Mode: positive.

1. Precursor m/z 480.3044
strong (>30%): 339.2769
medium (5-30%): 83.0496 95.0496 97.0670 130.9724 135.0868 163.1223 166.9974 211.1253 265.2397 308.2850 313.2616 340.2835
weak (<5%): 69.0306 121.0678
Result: By mass alone: 95.0496 C6H7O+, 83.0496 C5H7O+. Retention 300 s.

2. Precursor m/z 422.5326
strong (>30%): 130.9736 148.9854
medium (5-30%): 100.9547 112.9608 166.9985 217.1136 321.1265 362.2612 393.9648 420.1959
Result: Likely inorganic or metal-containing ion. Retention 319 s.

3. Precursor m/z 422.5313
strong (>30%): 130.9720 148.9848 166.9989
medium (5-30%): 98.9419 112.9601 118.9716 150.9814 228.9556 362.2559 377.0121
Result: Likely inorganic or metal-containing ion. Retention 320 s.

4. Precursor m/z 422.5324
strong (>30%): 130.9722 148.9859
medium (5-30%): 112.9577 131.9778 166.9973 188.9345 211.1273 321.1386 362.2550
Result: Likely inorganic or metal-containing ion. This scan alone may not settle the call. Retention 323 s.

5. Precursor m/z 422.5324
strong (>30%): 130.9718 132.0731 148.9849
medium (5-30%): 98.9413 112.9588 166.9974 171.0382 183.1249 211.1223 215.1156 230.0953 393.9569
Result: Likely inorganic or metal-containing ion. This scan alone may not settle the call. Retention 325 s.

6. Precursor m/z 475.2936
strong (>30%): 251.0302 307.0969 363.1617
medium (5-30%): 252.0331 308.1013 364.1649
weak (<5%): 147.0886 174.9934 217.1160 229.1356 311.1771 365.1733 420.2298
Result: Tentative composition C26H35N8O+. Another ion of the same compound would help confirm this. Much of the strong signal is not assigned to this ion. Retention 353 s.

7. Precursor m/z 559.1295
strong (>30%): 559.1295 [C26H25ClN6NaO3S+ (precursor)]
medium (5-30%): 227.0233 263.1222 360.1817 [C21H22N5O+]
weak (<5%): 171.0391 197.1096 [C12H18Cl+] 225.0268 264.1272 284.9935 556.3247
Result: Tentative composition C26H25ClN6NaO3S+. This scan alone may not settle the call. Retention 371 s.
Chance of each structure for C26H25ClN6O3S [M+Na]+: N#CCCN(C1CCCC1)S(=O)(=O)c1ccc(Nc2ncc3c(n2)-c2ccc(Cl)cc2NC(=O)C3)cc1: 0.08; [C-]#[N+]CCN(C1CCCC1)S(=O)(=O)c1ccc(Nc2ncc3c(n2)-c2ccc(Cl)cc2NC(=O)C3)cc1: 0.03; something else: 0.89

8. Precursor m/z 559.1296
strong (>30%): 559.1297 [C26H25ClN6NaO3S+ (precursor)]
medium (5-30%): 263.1252 357.0545 360.1820 [C21H22N5O+]
weak (<5%): 171.1304 223.0437 224.0474 225.0289 227.0188 [C7H9ClN2NaO3+] 245.1109 264.1287 266.9819 281.0360 286.9970 299.0490 300.0512 301.0458 302.0505 311.2768 355.0563 356.0569 361.1850
Result: Tentative composition C26H25ClN6NaO3S+. This scan alone may not settle the call. Retention 372 s.
Chance of each structure for C26H25ClN6O3S [M+Na]+: N#CCCN(C1CCCC1)S(=O)(=O)c1ccc(Nc2ncc3c(n2)-c2ccc(Cl)cc2NC(=O)C3)cc1: 0.08; [C-]#[N+]CCN(C1CCCC1)S(=O)(=O)c1ccc(Nc2ncc3c(n2)-c2ccc(Cl)cc2NC(=O)C3)cc1: 0.03; something else: 0.89

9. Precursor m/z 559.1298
strong (>30%): 559.1295 [C26H25ClN6NaO3S+ (precursor)]
medium (5-30%): 263.1227 301.0508 357.0598 360.1813 [C21H22N5O+]
weak (<5%): 126.0252 [C5H6N2S+•] 217.1111 223.0430 [C11H11O3S+] 225.0268 226.0324 [C13H8NOS+] 227.0192 245.1055 267.9864 286.9930 299.0516 [C20H11OS+] 311.2783 427.2674
Result: Tentative composition C26H25ClN6NaO3S+. This scan alone may not settle the call. Retention 375 s.
Chance of each structure for C26H25ClN6O3S [M+Na]+: N#CCCN(C1CCCC1)S(=O)(=O)c1ccc(Nc2ncc3c(n2)-c2ccc(Cl)cc2NC(=O)C3)cc1: 0.08; [C-]#[N+]CCN(C1CCCC1)S(=O)(=O)c1ccc(Nc2ncc3c(n2)-c2ccc(Cl)cc2NC(=O)C3)cc1: 0.03; something else: 0.89

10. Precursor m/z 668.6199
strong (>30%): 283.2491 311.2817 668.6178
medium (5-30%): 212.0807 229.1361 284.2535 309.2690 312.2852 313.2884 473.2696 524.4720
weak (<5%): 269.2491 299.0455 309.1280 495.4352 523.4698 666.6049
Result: Tentative composition C41H82NO5+. This scan alone may not settle the call. Retention 379 s.

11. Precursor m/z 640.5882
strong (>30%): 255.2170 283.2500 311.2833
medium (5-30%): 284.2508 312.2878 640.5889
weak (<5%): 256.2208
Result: Tentative composition C39H78NO5+. Retention 379 s.

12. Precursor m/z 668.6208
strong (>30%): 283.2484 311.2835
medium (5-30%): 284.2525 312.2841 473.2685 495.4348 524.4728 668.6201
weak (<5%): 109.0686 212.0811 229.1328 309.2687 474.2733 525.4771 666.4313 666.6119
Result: Tentative composition C41H82NO5+. This scan alone may not settle the call. Retention 389 s.

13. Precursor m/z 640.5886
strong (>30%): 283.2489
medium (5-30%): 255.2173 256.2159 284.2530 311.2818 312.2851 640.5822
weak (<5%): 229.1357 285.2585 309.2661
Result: Tentative composition C39H78NO5+. Retention 389 s.

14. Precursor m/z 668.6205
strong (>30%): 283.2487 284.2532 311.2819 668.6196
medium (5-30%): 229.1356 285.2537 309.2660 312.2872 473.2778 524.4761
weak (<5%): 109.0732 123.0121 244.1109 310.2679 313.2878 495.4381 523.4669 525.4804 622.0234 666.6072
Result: Tentative composition C41H82NO5+. This scan alone may not settle the call. Retention 390 s.

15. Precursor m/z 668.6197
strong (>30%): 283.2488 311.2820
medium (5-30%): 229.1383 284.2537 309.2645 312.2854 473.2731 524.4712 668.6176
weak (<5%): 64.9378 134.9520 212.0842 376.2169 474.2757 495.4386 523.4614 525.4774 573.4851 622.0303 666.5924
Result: Tentative composition C41H82NO5+. This scan alone may not settle the call. Retention 392 s.

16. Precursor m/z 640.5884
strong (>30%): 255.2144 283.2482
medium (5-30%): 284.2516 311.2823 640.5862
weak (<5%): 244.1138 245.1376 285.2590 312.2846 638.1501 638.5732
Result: Tentative composition C39H78NO5+. Retention 392 s.

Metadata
Source given for the study: Skin microbe isolates
Instrument: impact HD
Setting: human skin isolate
Extract: SPE HLB, 100% MeOH elution
Medium: TSB
Material: culture extract of skin isolate
Title: Human Skin Microbiome Isolates
